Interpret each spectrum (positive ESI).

{"title": 1, "precursor_mz": 309.2053, "charge": "1+", "peak_list": [[55.055, 13, "C4H7+"], [57.070, 16, "C4H9+"], [67.055, 24, "C5H7+"], [69.070, 17, "C5H9+"], [71.086, 17, "C5H11+"], [79.054, 14, "C6H7+"], [81.070, 34, "C6H9+"], [83.086, 16, "C6H11+"], [85.065, 13, "C5H9O+"], [93.070, 22, "C7H9+"], [95.049, 12, "C6H7O+"], [95.085, 31, "C7H11+"], [97.101, 13, "C7H13+"], [99.081, 15, "C6H11O+"], [107.086, 18, "C8H11+"], [109.101, 22, "C8H13+"], [119.085, 13, "C9H11+"], [121.101, 16], [133.101, 13, "C10H13+"], [135.117, 12, "C10H15+"], [147.117, 13, "C11H15+"], [151.075, 15, "C9H11O2+"], [151.112, 13, "C10H15O+"], [193.122, 37, "C12H17O2+"], [263.200, 15, "C17H27O2+"], [291.195, 100, "C18H27O3+"], [292.198, 23], [309.205, 84, "precursor"]]}
Assignment: Tentatively the lipid FA 18:4;O2 (C18H28O4, [M+H]+). Observed at 289 s.

{"title": 2, "precursor_mz": 514.3491, "charge": "1+", "peak_list": [[81.070, 53, "C6H9+"], [93.070, 37, "C7H9+"], [95.086, 100, "C7H11+"], [107.086, 59, "C8H11+"], [109.101, 53, "C8H13+"], [119.085, 61, "C9H11+"], [121.101, 68], [133.101, 57, "C10H13+"], [135.117, 38, "C10H15+"], [145.101, 43, "C11H13+"], [147.117, 53, "C11H15+"], [149.133, 56, "C11H17+"], [159.117, 70, "C12H15+"], [161.132, 50, "C12H17+"], [163.148, 74, "C12H19+"], [171.117, 44, "C13H15+"], [173.132, 53, "C13H17+"], [175.148, 83, "C13H19+"], [187.148, 80, "C14H19+"], [189.164, 68, "C14H21+"], [201.164, 63, "C15H21+"], [205.158, 44, "C14H21O+"], [219.174, 40, "C15H23O+"], [275.163, 46, "C17H23O3+"], [289.179, 67, "C18H25O3+"], [437.305, 82, "C29H41O3+"], [455.315, 69, "C29H43O4+"], [514.355, 52, "precursor"]]}
Assignment: Tentative composition C31H48NO5+. A better scan would help confirm this. Observed at 284 s.

{"title": 3, "precursor_mz": 893.4880, "charge": "1+", "peak_list": [[71.013, 13, "C3H3O2+"], [85.028, 29, "C4H5O2+"], [95.086, 43, "C7H11+"], [101.023, 20, "C4H5O3+"], [107.086, 12, "C8H11+"], [109.101, 36, "C8H13+"], [119.085, 13, "C9H11+"], [121.101, 21], [127.039, 56, "C6H7O3+"], [135.117, 29, "C10H15+"], [141.018, 40, "C6H5O4+"], [145.050, 92, "C6H9O4+"], [145.101, 22, "C11H13+"], [147.116, 13, "C11H15+"], [149.132, 13, "C11H17+"], [175.148, 21, "C13H19+"], [177.164, 22, "C13H21+"], [187.148, 11, "C14H19+"], [189.164, 23, "C14H21+"], [201.164, 34, "C15H21+"], [203.179, 33, "C15H23+"], [309.256, 46, "C23H33+"], [355.264, 40, "C24H35O2+"], [373.272, 44, "C24H37O3+"], [391.284, 33, "C24H39O4+"], [405.350, 24, "C30H45+"], [423.363, 100, "C30H47O+"], [424.366, 29]]}
Assignment: Likely formula C47H72O16 ([M+H]+, ion C47H73O16+). This ion alone may not settle the call. Observed at 286 s.

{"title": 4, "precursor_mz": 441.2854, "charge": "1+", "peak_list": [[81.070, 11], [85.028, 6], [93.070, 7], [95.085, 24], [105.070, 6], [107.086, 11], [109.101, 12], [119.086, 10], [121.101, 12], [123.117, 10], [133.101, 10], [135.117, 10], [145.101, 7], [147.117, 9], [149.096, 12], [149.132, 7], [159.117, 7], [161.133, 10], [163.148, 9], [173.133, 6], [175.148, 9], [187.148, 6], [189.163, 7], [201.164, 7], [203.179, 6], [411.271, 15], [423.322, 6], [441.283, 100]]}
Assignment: Low-mass fragments fit 173.133 C13H17+, 163.148 C12H19+, 161.133 C12H17+, 159.117 C12H15+, 149.132 C11H17+, 147.117 C11H15+, 145.101 C11H13+, 135.117 C10H15+, 133.101 C10H13+, 123.117 C9H15+, 119.086 C9H11+, 109.101 C8H13+, 107.086 C8H11+, 105.070 C8H9+, 95.085 C7H11+, 93.070 C7H9+, 85.028 C4H5O2+, 81.070 C6H9+. Formula: undetermined. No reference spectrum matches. Observed at 289 s.

{"title": 5, "precursor_mz": 397.3100, "charge": "1+", "peak_list": [[67.055, 24, "C5H7+"], [69.070, 30, "C5H9+"], [81.070, 45, "C6H9+"], [83.086, 12, "C6H11+"], [93.070, 36, "C7H9+"], [95.086, 46, "C7H11+"], [97.101, 20, "C7H13+"], [105.070, 26, "C8H9+"], [107.086, 41, "C8H11+"], [109.101, 62, "C8H13+"], [119.085, 28, "C9H11+"], [121.101, 25], [123.080, 11, "C8H11O+"], [123.117, 12, "C9H15+"], [131.086, 21, "C10H11+"], [133.101, 32, "C10H13+"], [135.117, 23, "C10H15+"], [145.101, 28, "C11H13+"], [147.117, 30, "C11H15+"], [149.133, 22, "C11H17+"], [159.117, 30, "C12H15+"], [161.132, 32, "C12H17+"], [171.116, 12, "C13H15+"], [357.278, 37, "C24H37O2+"], [361.288, 12, "C27H37+"], [379.307, 93], [380.309, 44], [397.307, 100, "precursor"]]}
Assignment: Ion formula C27H41O2+; adduct and structure open. A better scan would help confirm this. Observed at 283 s.

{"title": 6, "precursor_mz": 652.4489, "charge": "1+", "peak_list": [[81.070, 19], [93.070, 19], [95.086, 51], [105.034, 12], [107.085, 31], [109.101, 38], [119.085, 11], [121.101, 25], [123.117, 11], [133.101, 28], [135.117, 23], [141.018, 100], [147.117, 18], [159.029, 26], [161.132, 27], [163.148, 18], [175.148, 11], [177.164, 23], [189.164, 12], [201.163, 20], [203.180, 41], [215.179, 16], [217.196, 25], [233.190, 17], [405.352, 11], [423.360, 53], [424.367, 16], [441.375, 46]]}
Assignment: Low-mass fragments fit 163.148 C12H19+, 161.132 C12H17+, 147.117 C11H15+, 135.117 C10H15+, 133.101 C10H13+, 123.117 C9H15+, 119.085 C9H11+, 109.101 C8H13+, 107.085 C8H11+, 95.086 C7H11+, 93.070 C7H9+, 81.070 C6H9+. Formula: undetermined. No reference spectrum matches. Observed at 290 s.

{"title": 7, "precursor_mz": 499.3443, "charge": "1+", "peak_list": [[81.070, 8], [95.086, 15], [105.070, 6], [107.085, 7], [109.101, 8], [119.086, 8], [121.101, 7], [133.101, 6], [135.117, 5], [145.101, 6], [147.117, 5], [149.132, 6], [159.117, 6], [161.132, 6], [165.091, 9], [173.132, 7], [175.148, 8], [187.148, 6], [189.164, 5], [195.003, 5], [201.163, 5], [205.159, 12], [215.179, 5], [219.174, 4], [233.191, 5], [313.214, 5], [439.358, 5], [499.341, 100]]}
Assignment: Low-mass fragments fit 173.132 C13H17+, 161.132 C12H17+, 159.117 C12H15+, 149.132 C11H17+, 147.117 C11H15+, 145.101 C11H13+, 135.117 C10H15+, 133.101 C10H13+, 119.086 C9H11+, 109.101 C8H13+, 107.085 C8H11+, 105.070 C8H9+, 95.086 C7H11+, 81.070 C6H9+. Tentative formulas, best first: C28H51O5S+ 0.33; C31H47O5+ 0.13. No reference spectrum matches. Observed at 292 s.

{"title": 8, "precursor_mz": 606.3451, "charge": "1+", "peak_list": [[55.055, 11, "C4H7+"], [67.054, 12, "C5H7+"], [81.070, 9, "C6H9+"], [83.086, 33, "C6H11+"], [93.070, 10, "C7H9+"], [97.101, 31, "C7H13+"], [107.086, 16, "C8H11+"], [111.081, 12, "C7H11O+"], [125.096, 54, "C8H13O+"], [135.080, 12, "C9H11O+"], [139.075, 13, "C8H11O2+"], [153.091, 12, "C9H13O2+"], [157.086, 10, "C8H13O3+"], [171.101, 11, "C9H15O3+"], [175.097, 18, "C8H15O4+"], [189.112, 54, "C9H17O4+"], [213.112, 46, "C11H17O4+"], [227.128, 100, "C12H19O4+"], [228.131, 10], [245.138, 13, "C12H21O5+"], [383.206, 30, "C20H31O7+"], [397.222, 15, "C21H33O7+"], [401.217, 42, "C20H33O8+"], [402.220, 9], [415.233, 18, "C21H35O8+"], [416.238, 8], [553.300, 10, "C29H45O10+"], [571.310, 11, "C29H47O11+"]]}
Assignment: Tentative composition C29H52NO12+. Observed at 285 s.

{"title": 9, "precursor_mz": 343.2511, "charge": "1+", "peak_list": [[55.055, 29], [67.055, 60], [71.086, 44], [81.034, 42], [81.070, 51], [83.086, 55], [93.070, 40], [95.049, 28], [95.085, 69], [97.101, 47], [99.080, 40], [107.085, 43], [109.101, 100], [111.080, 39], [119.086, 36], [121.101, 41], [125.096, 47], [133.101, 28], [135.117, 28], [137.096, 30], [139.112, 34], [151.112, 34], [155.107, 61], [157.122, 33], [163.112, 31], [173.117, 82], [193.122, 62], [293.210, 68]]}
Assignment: Low-mass fragments fit 135.117 C10H15+, 133.101 C10H13+, 119.086 C9H11+, 109.101 C8H13+, 107.085 C8H11+, 97.101 C7H13+, 95.085 C7H11+, 93.070 C7H9+, 83.086 C6H11+, 81.070 C6H9+, 81.034 C5H5O+, 71.086 C5H11+, 67.055 C5H7+, 55.055 C4H7+. Formula: undetermined. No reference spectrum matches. Observed at 290 s.

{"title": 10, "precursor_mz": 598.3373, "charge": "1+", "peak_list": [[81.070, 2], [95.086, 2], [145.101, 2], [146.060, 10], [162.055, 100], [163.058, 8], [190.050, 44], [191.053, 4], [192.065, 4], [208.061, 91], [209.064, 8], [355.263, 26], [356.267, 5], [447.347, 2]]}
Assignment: Formula: undetermined. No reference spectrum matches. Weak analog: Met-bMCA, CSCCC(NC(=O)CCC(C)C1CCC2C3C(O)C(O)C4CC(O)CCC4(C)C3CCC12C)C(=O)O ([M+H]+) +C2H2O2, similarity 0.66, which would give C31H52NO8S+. Observed at 292 s.

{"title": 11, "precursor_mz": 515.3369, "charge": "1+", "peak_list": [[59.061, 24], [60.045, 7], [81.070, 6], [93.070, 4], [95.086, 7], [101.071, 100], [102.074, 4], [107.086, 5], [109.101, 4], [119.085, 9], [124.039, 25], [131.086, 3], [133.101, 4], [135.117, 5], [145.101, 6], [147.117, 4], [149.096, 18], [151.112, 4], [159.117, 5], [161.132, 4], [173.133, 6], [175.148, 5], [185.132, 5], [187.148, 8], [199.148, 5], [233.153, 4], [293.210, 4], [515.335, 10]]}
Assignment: Ion formula C31H47O6+; adduct and structure open. A better scan would help confirm this. Some main peaks are unassigned, so the spectrum may be mixed. Observed at 292 s.

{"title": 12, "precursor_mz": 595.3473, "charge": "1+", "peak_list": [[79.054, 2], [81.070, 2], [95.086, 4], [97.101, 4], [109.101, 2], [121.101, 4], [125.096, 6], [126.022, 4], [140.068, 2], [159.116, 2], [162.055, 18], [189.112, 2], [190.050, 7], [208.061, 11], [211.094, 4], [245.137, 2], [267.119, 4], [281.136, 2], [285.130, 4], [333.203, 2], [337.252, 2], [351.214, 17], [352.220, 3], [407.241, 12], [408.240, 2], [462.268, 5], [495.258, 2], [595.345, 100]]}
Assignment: Low-mass fragments fit 159.116 C12H15+, 109.101 C8H13+, 97.101 C7H13+, 95.086 C7H11+, 81.070 C6H9+, 79.054 C6H7+. Formula: undetermined. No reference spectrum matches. Observed at 286 s.

{"title": 13, "precursor_mz": 814.3903, "charge": "1+", "peak_list": [[70.066, 5, "C4H8N+"], [81.070, 5, "C6H9+"], [91.990, 4], [93.070, 6, "C7H9+"], [95.086, 9, "C7H11+"], [109.102, 4], [135.872, 4], [160.096, 4], [182.079, 19], [227.079, 16, "C11H12N2NaO2+"], [316.016, 4], [322.153, 32], [335.217, 5], [350.146, 7], [368.158, 100], [369.159, 8], [393.657, 4], [421.220, 45], [422.225, 6], [449.213, 4], [467.226, 70], [468.229, 18], [503.019, 4], [558.710, 5], [571.326, 4], [614.296, 51], [615.297, 23], [814.387, 40, "precursor"]]}
Assignment: Likely formula C44H53N7O7 ([M+Na]+, ion C44H53N7NaO7+). Observed at 293 s.

{"title": 14, "precursor_mz": 358.2933, "charge": "1+", "peak_list": [[67.055, 41, "C5H7+"], [69.070, 25, "C5H9+"], [79.054, 24, "C6H7+"], [81.070, 95, "C6H9+"], [93.070, 58, "C7H9+"], [95.086, 100, "C7H11+"], [105.070, 32, "C8H9+"], [107.085, 66, "C8H11+"], [109.101, 82, "C8H13+"], [119.086, 43, "C9H11+"], [121.101, 76], [123.117, 27, "C9H15+"], [133.101, 55, "C10H13+"], [135.117, 90, "C10H15+"], [145.101, 31, "C11H13+"], [147.117, 85, "C11H15+"], [149.096, 24, "C10H13O+"], [149.133, 59, "C11H17+"], [159.117, 29, "C12H15+"], [161.133, 71, "C12H17+"], [163.149, 25, "C12H19+"], [175.148, 45, "C13H19+"], [181.122, 27, "C11H17O2+"], [187.148, 24, "C14H19+"], [201.164, 34], [215.180, 51], [247.170, 30], [261.184, 33]]}
Assignment: Ion formula C20H40NO4+; adduct and structure open. Likely class: Fatty Acyls. A better scan would help confirm this. Observed at 286 s.

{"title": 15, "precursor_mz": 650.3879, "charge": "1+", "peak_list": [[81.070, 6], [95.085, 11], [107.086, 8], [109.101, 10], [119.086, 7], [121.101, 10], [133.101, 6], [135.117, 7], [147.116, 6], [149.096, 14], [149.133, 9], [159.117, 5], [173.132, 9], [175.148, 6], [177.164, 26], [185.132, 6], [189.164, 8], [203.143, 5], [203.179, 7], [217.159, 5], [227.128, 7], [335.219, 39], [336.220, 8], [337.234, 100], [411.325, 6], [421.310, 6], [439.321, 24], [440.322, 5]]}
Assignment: Likely formula C35H52O10 ([M+NH4]+, ion C35H56NO10+). Observed at 283 s.

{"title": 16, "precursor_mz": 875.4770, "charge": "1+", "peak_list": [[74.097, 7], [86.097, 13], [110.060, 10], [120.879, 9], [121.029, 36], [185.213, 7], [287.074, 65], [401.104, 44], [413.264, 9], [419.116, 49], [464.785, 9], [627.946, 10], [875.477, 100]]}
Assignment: Low-mass fragments fit 86.097 C5H12N+, 74.097 C4H12N+. Often a marker: 86.097 (leucine or isoleucine immonium); isomers are possible. Formula: undetermined. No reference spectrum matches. Observed at 288 s.

{"title": 17, "precursor_mz": 809.4349, "charge": "1+", "peak_list": [[69.034, 3], [72.081, 11, "C4H10N+"], [114.091, 3], [120.081, 9, "C8H10N+"], [130.065, 3], [142.086, 4], [159.092, 100, "C10H11N2+"], [160.095, 8], [187.087, 28, "C11H11N2O+"], [188.090, 2], [202.086, 14, "C12H12NO2+"], [219.113, 9, "C12H15N2O2+"], [241.133, 3], [258.160, 6, "C15H20N3O+"], [286.155, 3], [328.165, 40, "C18H22N3O3+"], [329.168, 7], [366.181, 12, "C21H24N3O3+"], [367.185, 2], [399.239, 4], [427.234, 18], [428.237, 4]]}
Assignment: Tentative composition C44H57N8O7+. Observed at 293 s.

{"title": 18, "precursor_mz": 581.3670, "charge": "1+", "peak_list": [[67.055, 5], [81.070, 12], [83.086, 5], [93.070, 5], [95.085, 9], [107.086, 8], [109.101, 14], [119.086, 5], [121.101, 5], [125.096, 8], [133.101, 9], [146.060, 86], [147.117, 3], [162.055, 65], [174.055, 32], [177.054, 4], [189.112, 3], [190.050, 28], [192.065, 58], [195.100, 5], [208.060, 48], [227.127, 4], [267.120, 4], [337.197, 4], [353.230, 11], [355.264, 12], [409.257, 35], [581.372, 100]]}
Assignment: Low-mass fragments fit 133.101 C10H13+, 119.086 C9H11+, 109.101 C8H13+, 107.086 C8H11+, 95.085 C7H11+, 93.070 C7H9+, 83.086 C6H11+, 81.070 C6H9+, 67.055 C5H7+. Formula: undetermined. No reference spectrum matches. Observed at 290 s.

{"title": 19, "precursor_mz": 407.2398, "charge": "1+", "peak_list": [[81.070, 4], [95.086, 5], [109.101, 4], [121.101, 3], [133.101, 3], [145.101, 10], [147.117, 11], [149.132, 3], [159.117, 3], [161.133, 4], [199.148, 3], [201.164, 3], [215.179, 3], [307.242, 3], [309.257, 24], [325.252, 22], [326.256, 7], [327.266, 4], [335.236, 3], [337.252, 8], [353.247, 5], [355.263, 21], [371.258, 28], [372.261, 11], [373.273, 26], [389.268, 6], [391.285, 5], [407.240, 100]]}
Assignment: Tentative composition C21H36NaO6+. A better scan would help confirm this. Observed at 288 s.

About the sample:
Organism: Mus musculus
Instrument: Q Exactive
Preparation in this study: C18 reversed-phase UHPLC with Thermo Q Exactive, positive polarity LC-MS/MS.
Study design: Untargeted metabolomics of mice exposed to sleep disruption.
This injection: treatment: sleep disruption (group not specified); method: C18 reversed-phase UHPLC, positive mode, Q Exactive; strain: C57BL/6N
Title: ONR MouseStudy
